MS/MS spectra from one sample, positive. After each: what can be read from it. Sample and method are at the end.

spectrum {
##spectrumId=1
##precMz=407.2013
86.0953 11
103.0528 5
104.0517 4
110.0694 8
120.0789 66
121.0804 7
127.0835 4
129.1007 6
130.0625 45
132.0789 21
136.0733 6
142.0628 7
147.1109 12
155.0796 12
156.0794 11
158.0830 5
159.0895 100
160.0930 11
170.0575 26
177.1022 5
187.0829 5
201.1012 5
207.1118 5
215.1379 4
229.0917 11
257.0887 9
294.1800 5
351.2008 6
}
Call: Low-mass fragments fit 159.0895 C10H11N2+, 156.0794 C11H10N+, 132.0789 C9H10N+, 86.0953 C5H12N+. Possible markers: 159.0895 (tryptophan immonium). RT = 217 s

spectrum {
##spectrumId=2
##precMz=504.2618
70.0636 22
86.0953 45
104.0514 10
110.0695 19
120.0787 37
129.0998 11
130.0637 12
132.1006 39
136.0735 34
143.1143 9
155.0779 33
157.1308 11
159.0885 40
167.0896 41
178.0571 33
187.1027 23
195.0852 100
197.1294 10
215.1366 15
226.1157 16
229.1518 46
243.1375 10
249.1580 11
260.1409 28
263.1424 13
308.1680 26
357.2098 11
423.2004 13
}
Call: Low-mass fragments fit 130.0637 C9H8N+, 86.0953 C5H12N+, 70.0636 C4H8N+. Possible markers: 86.0953 (leucine or isoleucine immonium), 70.0636 (proline immonium). RT = 215 s

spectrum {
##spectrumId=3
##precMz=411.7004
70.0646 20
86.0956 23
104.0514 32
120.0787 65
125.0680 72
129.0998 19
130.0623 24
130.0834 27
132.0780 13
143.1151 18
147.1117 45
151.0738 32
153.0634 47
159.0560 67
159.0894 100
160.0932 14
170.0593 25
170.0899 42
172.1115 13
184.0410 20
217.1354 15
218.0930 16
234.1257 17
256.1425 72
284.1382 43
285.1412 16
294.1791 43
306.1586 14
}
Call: Low-mass fragments fit 172.1115 C12H14N+, 86.0956 C5H12N+, 70.0646 C4H8N+. Possible markers: 86.0956 (leucine or isoleucine immonium), 70.0646 (proline immonium). RT = 221 s

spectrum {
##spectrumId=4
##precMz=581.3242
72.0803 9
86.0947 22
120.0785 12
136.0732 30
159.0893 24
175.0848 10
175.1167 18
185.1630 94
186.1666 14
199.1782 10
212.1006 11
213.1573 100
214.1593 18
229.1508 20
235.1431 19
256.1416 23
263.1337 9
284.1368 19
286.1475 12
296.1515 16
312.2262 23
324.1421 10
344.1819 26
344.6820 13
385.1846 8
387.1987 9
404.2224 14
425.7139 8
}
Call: Low-mass fragments fit 86.0947 C5H12N+, 72.0803 C4H10N+. Possible markers: 86.0947 (leucine or isoleucine immonium). RT = 222 s

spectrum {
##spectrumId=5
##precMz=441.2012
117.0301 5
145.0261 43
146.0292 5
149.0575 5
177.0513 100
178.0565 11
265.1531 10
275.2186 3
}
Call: The ion is C24H29N2O6+. A better scan would help confirm this. RT = 243 s

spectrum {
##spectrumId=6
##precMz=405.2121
86.0936 12
110.0685 11
120.0784 64
127.0846 4
129.0978 6
130.0630 25 = C9H8N+
131.0653 4
132.0783 36 = C9H10N+
136.0719 8
142.0603 7 = C5H8N3O2+
143.1169 4 = C7H15N2O+
147.1103 7
156.0783 8 = C11H10N+
158.0881 4
159.0892 100 = C10H11N2+
160.0961 8 = C7H14NO3+
170.0577 28 = C11H8NO+
173.1264 7 = C8H17N2O2+
183.1177 4
191.0857 4
207.1058 4 = C6H15N4O4+
215.1356 6 = C10H19N2O3+
219.1309 4 = C9H19N2O4+
229.0913 13 = C8H13N4O4+
233.1517 4
244.1655 12
332.1553 3
351.1942 4
}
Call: Likely formula C20H28N4O5 ([M+H]+, ion C20H29N4O5+). Confidence 0.77. RT = 217 s

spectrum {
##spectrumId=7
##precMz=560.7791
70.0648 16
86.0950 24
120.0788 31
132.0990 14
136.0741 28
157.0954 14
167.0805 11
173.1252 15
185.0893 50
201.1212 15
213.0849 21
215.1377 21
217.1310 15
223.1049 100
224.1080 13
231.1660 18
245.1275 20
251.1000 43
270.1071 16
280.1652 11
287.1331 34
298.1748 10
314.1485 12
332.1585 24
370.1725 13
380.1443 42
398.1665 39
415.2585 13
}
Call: Low-mass fragments fit 86.0950 C5H12N+, 70.0648 C4H8N+. Possible markers: 86.0950 (leucine or isoleucine immonium), 70.0648 (proline immonium). RT = 226 s

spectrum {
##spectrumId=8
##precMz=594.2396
126.0200 12 = C2H8NO3S+
199.1456 4 = C15H19+
208.0610 9 = C7H14NO4S+
209.1293 4 = C16H17+
213.1615 5 = C16H21+
227.1409 9 = C16H19O+
227.1764 3
241.1932 3
319.2404 14
337.2511 44
338.2543 8
462.2666 100
463.2694 21
464.2688 4
480.2776 9 = C22H42NO10+
}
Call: Best ion formula, uncertain: C26H44NO10S2+. Confidence 0.64. RT = 227 s.
Candidates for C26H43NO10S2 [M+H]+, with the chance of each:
CC(CCC(=O)NCCS(=O)(=O)O)C1CCC2C3C(O)C=C4CC(OS(=O)(=O)O)CCC4(C)C3CC(O)C12C: 0.30
not listed: 0.70

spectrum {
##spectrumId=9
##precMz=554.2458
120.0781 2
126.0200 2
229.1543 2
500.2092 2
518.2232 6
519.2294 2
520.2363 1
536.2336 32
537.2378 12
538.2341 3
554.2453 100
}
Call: Candidate ion formulas, none certain: C27H37N3NaO8+ (score 0.40, explains 84%). Mass differences fit H2O to 536.2336, 2 H2O to 518.2232. RT = 241 s

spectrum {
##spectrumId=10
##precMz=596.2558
126.0197 16 = C2H8NO3S+
159.1141 4
199.1461 6 = C15H19+
208.0613 12 = C7H14NO4S+
209.1299 6 = C16H17+
213.1607 6 = C16H21+
227.1408 13 = C16H19O+
227.1771 6 = C17H23+
241.1922 4
319.2406 15
320.2435 4
337.2507 51
338.2541 14
352.1569 3
462.2664 100
463.2694 30
464.2666 8
480.2769 7
}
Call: [M+H]+ of C26H45NO10S2; a weak lead is 3-Sulfocholyltaurine, CC(CCC(=O)NCCS(=O)(=O)O)C1CCC2C3C(O)CC4CC(OS(=O)(=O)O)CCC4(C)C3CC(O)C12C or something close to it. Likely class: Steroids and steroid derivatives. Confidence 0.53. RT = 230 s.
Candidates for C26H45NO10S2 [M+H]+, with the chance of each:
3-Sulfocholyltaurine, CC(CCC(=O)NCCS(=O)(=O)O)C1CCC2C3C(O)CC4CC(OS(=O)(=O)O)CCC4(C)C3CC(O)C12C: 0.40
CC(CCC(=O)NCCS(=O)(=O)O)C1CCC2C3C(OS(=O)(=O)O)CC4CC(O)CCC4(C)C3CC(O)C12C: 0.13
CC(CCC(=O)NCCS(=O)(=O)O)C1CCC2C3C(OS(=O)(=O)O)C(O)C4CC(O)CCC4(C)C3CCC12C: 0.06
not listed: 0.41

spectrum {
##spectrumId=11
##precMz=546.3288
70.0652 7 = C4H8N+
86.0942 9
120.0778 24
132.1000 4 = C6H14NO2+
136.0721 4
141.1024 3
157.1325 6 = C8H17N2O+
159.0871 6
169.0942 3
171.1126 4
183.1481 6 = C10H19N2O+
185.1250 4
191.1162 35 = C11H15N2O+
192.1173 6
197.1256 6 = C10H17N2O2+
199.1781 4
201.1250 5 = C14H17O+
219.1097 34 = C12H15N2O2+
220.1167 5
229.1519 100 = C11H21N2O3+
230.1546 12
247.1276 4 = C10H19N2O5+
288.1337 6
328.2209 4
462.2643 4
}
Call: Likely formula C28H43N5O6 ([M+H]+, ion C28H44N5O6+). Likely class: Polypeptides. Confidence 0.86. RT = 230 s

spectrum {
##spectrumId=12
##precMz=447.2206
70.0651 30 = C4H8N+
86.0951 34 = C5H12N+
104.0506 14
120.0789 100
125.0686 26 = C6H9N2O+
129.0985 20
130.0625 24 = C9H8N+
130.0843 20 = C6H12NO2+
132.0806 12
141.0644 40 = C6H9N2O2+
147.1099 40
153.0625 16
157.1316 27 = C8H17N2O+
159.0893 71 = C10H11N2+
160.0919 14
169.0569 18
170.0594 14 = C11H8NO+
170.0898 12 = C7H12N3O2+
185.1245 14
186.0851 32 = C7H12N3O3+
191.1164 23 = C11H15N2O+
224.1000 26 = C10H14N3O3+
229.1519 53 = C11H21N2O3+
256.1420 33 = C15H18N3O+
263.1367 73 = C14H19N2O3+
284.1382 37
294.1794 37
306.1588 17
}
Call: Best ion formula, uncertain: C22H31N4O6+. A better scan would help confirm this. Confidence 0.61. RT = 220 s.
Candidates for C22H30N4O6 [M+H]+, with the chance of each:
CC(C)CC(NC(=O)C(CCC(=O)O)NC(=O)C(N)Cc1c[nH]c2ccccc12)C(=O)O: 0.07
CCC(C)C(NC(=O)C(CCC(=O)O)NC(=O)C(N)Cc1c[nH]c2ccccc12)C(=O)O: 0.04
not listed: 0.89

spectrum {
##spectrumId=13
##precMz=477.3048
70.0646 8 = C4H8N+
86.0953 63 = C5H12N+
120.0789 11
127.0844 8 = C6H11N2O+
129.1009 10 = C6H13N2O+
130.0840 9 = C6H12NO2+
147.1105 14
155.0791 49 = C7H11N2O2+
187.0690 11 = C7H11N2O4+
199.1783 87 = C11H23N2O+
200.1803 11
215.1359 8
218.1470 19 = C9H20N3O3+
227.1736 35
228.1771 6
243.1311 5
256.1270 16
284.1222 100 = C12H18N3O5+
285.1246 15
300.1538 10
307.6772 10
331.2319 14
369.2123 17
370.2164 5
397.2082 28
398.2111 7
440.2515 10
468.2456 11
}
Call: Likely formula C23H42N4O5 ([M+Na]+, ion C23H42N4NaO5+). This ion alone may not settle the call. Confidence 0.77. RT = 221 s

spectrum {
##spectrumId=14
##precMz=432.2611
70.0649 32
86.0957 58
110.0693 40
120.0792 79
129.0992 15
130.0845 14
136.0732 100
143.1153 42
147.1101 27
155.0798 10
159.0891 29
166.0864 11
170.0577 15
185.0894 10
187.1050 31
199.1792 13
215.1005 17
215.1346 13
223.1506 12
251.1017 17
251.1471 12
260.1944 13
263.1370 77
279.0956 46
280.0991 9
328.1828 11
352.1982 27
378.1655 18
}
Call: Low-mass fragments fit 86.0957 C5H12N+, 70.0649 C4H8N+. Possible markers: 86.0957 (leucine or isoleucine immonium), 70.0649 (proline immonium). RT = 215 s

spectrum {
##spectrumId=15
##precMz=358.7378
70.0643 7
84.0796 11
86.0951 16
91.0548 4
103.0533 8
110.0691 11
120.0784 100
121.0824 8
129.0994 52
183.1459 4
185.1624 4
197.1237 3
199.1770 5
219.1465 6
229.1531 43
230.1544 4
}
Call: Low-mass fragments fit 103.0533 C8H7+, 86.0951 C5H12N+, 84.0796 C5H10N+, 70.0643 C4H8N+. Possible markers: 86.0951 (leucine or isoleucine immonium). RT = 220 s

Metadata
Organism or sample type: Mus musculus
Mass spectrometer: impact
Preparation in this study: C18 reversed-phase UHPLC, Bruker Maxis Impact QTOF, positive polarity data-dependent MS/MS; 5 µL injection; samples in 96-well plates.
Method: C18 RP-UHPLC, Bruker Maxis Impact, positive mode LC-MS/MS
